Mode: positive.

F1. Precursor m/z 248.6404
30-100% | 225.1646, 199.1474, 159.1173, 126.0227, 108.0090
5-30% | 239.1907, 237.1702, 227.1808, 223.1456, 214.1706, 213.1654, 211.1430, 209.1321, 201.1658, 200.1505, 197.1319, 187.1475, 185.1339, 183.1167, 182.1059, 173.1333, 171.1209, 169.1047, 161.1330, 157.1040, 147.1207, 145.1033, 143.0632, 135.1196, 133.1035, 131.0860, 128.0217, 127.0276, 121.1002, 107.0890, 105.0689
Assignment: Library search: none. Formula: undetermined. Observed at 237 s.

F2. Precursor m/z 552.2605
30-100% | 552.2571 [precursor], 534.2480 [C26H41NNaO7S+], 516.2366, 381.2364 [C23H34NaO3+], 148.0049
5-30% | 536.2523, 535.2476, 517.2412, 516.1534, 498.2191, 477.2584, 399.2523, 382.2497, 364.2354, 363.2275, 363.1833
0-5% | 550.2161, 518.2433, 476.2410 [C24H39NNaO5S+], 459.2359, 427.2402, 400.2447, 400.2280, 382.2177, 255.2102, 253.2003, 224.0573 [C7H14NO5S+], 197.1363, 150.0014
Assignment: Ion C26H43NNaO8S+, likely [M+Na]+ of C26H43NO8S; structure open. Class: Steroids and steroid derivatives. Estimated probability 0.76. Observed at 223 s.
Possible structures for C26H43NO8S [M+Na]+ (probability): CC(C=CC(=O)NCCS(=O)(=O)O)C1CCC2C3C(O)C(O)C4CC(O)CCC4(C)C3CC(O)C12C (0.08); CC(CC(O)C(=O)NCCS(=O)(=O)O)C1CCC2C3C(=O)CC4CC(O)CCC4(C)C3CC(O)C12C (in silico) (0.04); none of these (0.88)

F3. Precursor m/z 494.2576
30-100% | 476.2424 [C26H38NO5S+], 333.2196 [C24H29O+], 305.2264, 281.2252 [C21H29+], 209.1317 [C16H17+], 199.1488 [C15H19+], 197.1338, 126.0230 [C2H8NO3S+]
5-30% | 462.2578, 458.2203, 337.2471, 334.2306, 319.2379, 307.2370, 282.2318, 253.1985 [C16H29S+], 241.1607 [C14H25OS+], 227.1811, 227.1443, 225.1655, 225.1270 [C16H17O+], 215.1446, 213.1663 [C13H25S+], 213.1358, 211.1485 [C16H19+], 208.0620, 199.1164 [C11H19OS+], 195.1198 [C12H19S+], 187.1512 [C11H23S+], 185.1295, 173.1340 [C10H21S+], 171.1143, 159.1164 [C12H15+], 155.0854 [C12H11+], 145.0994 [C11H13+], 135.1157 [C10H15+]
Assignment: Ion formula probably C26H40NO6S+. Estimated probability 0.80. Observed at 256 s.

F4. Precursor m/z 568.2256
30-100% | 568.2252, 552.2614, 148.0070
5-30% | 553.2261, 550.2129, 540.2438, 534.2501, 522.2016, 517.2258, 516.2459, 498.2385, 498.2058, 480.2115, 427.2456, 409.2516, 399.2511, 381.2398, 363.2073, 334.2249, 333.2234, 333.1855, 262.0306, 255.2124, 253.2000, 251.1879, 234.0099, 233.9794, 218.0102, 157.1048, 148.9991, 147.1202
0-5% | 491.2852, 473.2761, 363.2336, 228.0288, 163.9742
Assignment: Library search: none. Formula: undetermined. Precursor loses H2O to 550.2129. Observed at 224 s.

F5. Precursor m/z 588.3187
30-100% | 305.0983
5-30% | 534.2936, 532.1771, 518.3007, 516.2799 [C29H42NO5S+], 498.2682, 391.2675, 373.2477, 307.2371, 306.1057, 281.2262 [C21H29+], 281.1858, 279.2114, 271.2037 [C19H27O+], 253.1930 [C19H25+], 251.1765, 236.0614, 208.0702, 126.0223 [C2H8NO3S+]
0-5% | 486.1845, 409.2774, 363.2549, 335.2430, 325.2547, 282.2214 [C20H28N+], 265.1677, 263.1832, 263.1509, 254.1969, 252.1817, 211.1459 [C16H19+], 199.1514 [C12H23S+], 187.1434, 173.1387, 171.1192 [C10H19S+], 145.0992
Assignment: Ion formula probably C29H50NO9S+. Another ion of the same compound would help confirm this. Estimated probability 0.58. Observed at 248 s.

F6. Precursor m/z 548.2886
30-100% | 476.2474 [C26H38NO5S+], 305.2246 [C23H29+], 251.1798 [C19H23+], 223.1474 [C17H19+], 197.1324 [C15H17+], 126.0217 [C2H8NO3S+]
5-30% | 494.2451 [C22H40NO9S+], 478.2459 [C22H40NO8S+], 477.2543, 458.2327, 368.1552, 350.1314, 333.2126, 323.2307, 306.2198, 279.2122, 263.1769 [C20H23+], 252.1776 [C15H26NS+], 251.1487 [C11H23O6+], 249.1601, 237.1658 [C15H25S+], 227.1700, 225.1630 [C17H21+], 225.1310, 224.0599 [C7H14NO5S+], 215.1389, 211.1476 [C16H19+], 199.1495, 198.1381, 195.1127, 187.1449, 171.1187 [C10H19S+], 169.1002 [C13H13+], 159.1192 [C9H19S+], 157.0975, 145.0972
Assignment: Ion formula probably C26H46NO9S+. Another ion of the same compound would help confirm this. Estimated probability 0.72. Observed at 185 s.

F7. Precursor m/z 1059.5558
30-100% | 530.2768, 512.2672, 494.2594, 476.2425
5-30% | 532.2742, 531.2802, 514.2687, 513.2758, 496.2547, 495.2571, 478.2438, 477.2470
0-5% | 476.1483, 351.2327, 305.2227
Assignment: Ion formula probably C52H87N2O16S2+. Class: Steroids and steroid derivatives. Another ion of the same compound would help confirm this. Estimated probability 0.88. Observed at 224 s.

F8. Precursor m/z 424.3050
30-100% | 370.2700, 335.2375 [C24H31O+], 325.2455, 307.2374, 281.2257 [C21H29+], 253.1938, 215.1414 [C15H19O+], 213.1637 [C16H21+], 199.1496 [C15H19+], 197.1351, 171.1147
5-30% | 372.2737, 371.2772 [C21H39O5+], 353.2400, 352.2591, 255.2103, 254.1982, 241.1985, 239.1755, 227.1821, 225.1688, 215.1774 [C16H23+], 200.1521, 190.1238 [C12H16NO+], 187.1516, 185.1345, 183.1136, 173.1300, 161.1339, 159.1164 [C12H15+], 157.0999 [C12H13+], 147.1149, 145.1002 [C11H13+], 131.0846 [C10H11+], 116.0720 [C5H10NO2+], 107.0850 [C8H11+]
Assignment: Ion C24H42NO5+, likely [M+H]+ of C24H41NO5; structure open. Estimated probability 0.86. Observed at 251 s.
Possible structures for C24H41NO5 [M+H]+ (probability): CC(CC(N)C(=O)O)C1CCC2C3C(O)CC4CC(O)CCC4(C)C3CC(O)C12C (in silico) (0.13); CC(CC(O)C(N)=O)C1CCC2C3C(O)CC4CC(O)CCC4(C)C3CC(O)C12C (in silico) (0.03); CC(CCC(=O)O)C1CCC2C3C(O)CC4CC(O)CC(N)C4(C)C3CC(O)C12C (0.03); none of these (0.81)

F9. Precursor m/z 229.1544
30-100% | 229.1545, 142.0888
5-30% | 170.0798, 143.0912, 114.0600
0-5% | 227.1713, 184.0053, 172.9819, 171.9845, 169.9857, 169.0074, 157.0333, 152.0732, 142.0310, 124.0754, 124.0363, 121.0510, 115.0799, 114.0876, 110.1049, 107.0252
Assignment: The ion is C11H21N2O3+. A better scan would help confirm this. Observed at 19 s.

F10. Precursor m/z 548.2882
30-100% | 476.2467 [C26H38NO5S+], 458.2347, 333.2223, 305.2257 [C23H29+], 255.2093 [C19H27+], 253.1938 [C19H25+]
5-30% | 516.2385, 494.2565 [C26H40NO6S+], 477.2536, 459.2444, 351.2330, 334.2262, 323.2346 [C23H31O+], 306.2188, 291.2105 [C22H27+], 283.2415 [C21H31+], 281.2257 [C21H29+], 279.2136, 271.2013, 256.2142, 254.1991, 251.1791 [C19H23+], 225.1268 [C16H17O+], 223.1471 [C17H19+], 213.1605, 212.0243, 197.1326 [C15H17+], 195.1176 [C15H15+], 185.1344 [C11H21S+], 173.1323 [C13H17+], 161.1333 [C12H17+], 159.1156 [C12H15+], 148.0024, 147.1155 [C11H15+], 145.0995 [C11H13+], 126.0227 [C2H8NO3S+]
Assignment: Ion C26H46NO9S+, likely [M+H]+ of C26H45NO9S; structure open. Estimated probability 0.75. Observed at 225 s.

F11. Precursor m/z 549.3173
30-100% | 479.2618, 478.2595 [C26H40NO5S+]
5-30% | 534.2181, 516.1979, 500.2498, 499.3430, 496.2652, 481.3337, 461.2635 [C22H41N2O6S+], 460.2544 [C26H38NO4S+], 368.1489, 353.2464, 335.2282, 325.2518 [C23H33O+], 317.2220, 307.2430, 281.2310 [C18H33S+], 262.0759 [C10H16NO5S+], 253.1903 [C14H25N2O2+], 241.1858, 224.0569, 215.1376 [C10H19N2O3+], 214.1689, 213.1626 [C16H21+], 199.1510 [C12H23S+], 198.1375, 197.1376, 187.1458, 185.1395, 171.1177 [C13H15+], 161.1336 [C12H17+], 159.1255, 159.1083, 157.1074, 148.0046 [C4H6NO3S+], 126.0227 [C2H8NO3S+]
Assignment: Ion formula probably C26H49N2O8S+. Another ion of the same compound would help confirm this. Estimated probability 0.75. Observed at 245 s.

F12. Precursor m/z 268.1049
30-100% | 137.0478
5-30% | 138.0506, 136.0626 [C5H6N5+]
0-5% | 163.0012, 152.0597, 139.0804, 136.0287, 130.9840, 120.0435, 110.0325
Assignment: Ion C10H14N5O4+, likely [M+H]+ of C10H13N5O4; structure open. A better scan would help confirm this. Estimated probability 0.84. Observed at 26 s.
Possible structures for C10H13N5O4 [M+H]+ (probability): 2'-Deoxyguanosine, N=c1nc(O)c2ncn(C3CC(O)C(CO)O3)c2[nH]1 (0.47); none of these (0.53)

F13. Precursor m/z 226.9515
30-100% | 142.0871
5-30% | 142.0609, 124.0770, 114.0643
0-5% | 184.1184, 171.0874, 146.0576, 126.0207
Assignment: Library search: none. Formula: undetermined. Observed at 16 s.

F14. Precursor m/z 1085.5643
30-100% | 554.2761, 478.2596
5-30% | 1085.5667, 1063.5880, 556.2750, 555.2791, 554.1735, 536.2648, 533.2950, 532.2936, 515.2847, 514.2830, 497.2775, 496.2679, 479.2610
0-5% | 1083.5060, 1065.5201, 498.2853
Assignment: The ion is C52H90N2NaO16S2+. Another ion of the same compound would help confirm this. Some main peaks are unassigned, so the spectrum may be mixed. Observed at 240 s.

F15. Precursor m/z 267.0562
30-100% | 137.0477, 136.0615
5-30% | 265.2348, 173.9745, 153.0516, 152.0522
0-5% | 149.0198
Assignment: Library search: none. Formula: undetermined. Observed at 25 s.

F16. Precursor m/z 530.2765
30-100% | 494.2585 [C26H40NO6S+], 477.2530 [C23H41O8S+], 476.2462 [C26H38NO5S+], 351.2311 [C24H31O2+], 333.2201 [C24H29O+], 323.2366 [C23H31O+], 305.2258 [C23H29+], 269.1907, 251.1796 [C19H23+], 225.1302 [C13H21OS+], 223.1498, 197.1326 [C15H17+], 171.1188 [C10H19S+], 126.0221 [C2H8NO3S+]
5-30% | 495.2547, 478.2612, 458.2375 [C26H36NO4S+], 394.1622, 368.1595, 341.2510 [C20H37O2S+], 335.2385, 324.2350, 306.2246, 287.1977 [C19H27O2+], 279.2094 [C21H27+], 251.1467, 241.1637 [C14H25OS+], 225.1596, 224.0584 [C7H14NO5S+], 215.1438 [C15H19O+], 213.1311 [C12H21OS+], 211.1493, 209.1345 [C13H21S+], 199.1450, 169.1056 [C10H17S+], 159.1185 [C9H19S+]
Assignment: Ion C26H44NO8S+, likely [M+H]+ of C26H43NO8S; structure open. Class: Steroids and steroid derivatives. Estimated probability 0.72. Observed at 220 s.
Possible structures for C26H43NO8S [M+H]+ (probability): CC(C=CC(=O)NCCS(=O)(=O)O)C1CCC2C3C(O)C(O)C4CC(O)CCC4(C)C3CC(O)C12C (0.21); CC(CC(O)C(=O)NCCS(=O)(=O)O)C1C=CC2C3C(O)CC4CC(O)CCC4(C)C3CC(O)C12C (in silico) (0.08); none of these (0.71)

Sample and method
Source given for the study: animalia
MS platform: maXis
Preparation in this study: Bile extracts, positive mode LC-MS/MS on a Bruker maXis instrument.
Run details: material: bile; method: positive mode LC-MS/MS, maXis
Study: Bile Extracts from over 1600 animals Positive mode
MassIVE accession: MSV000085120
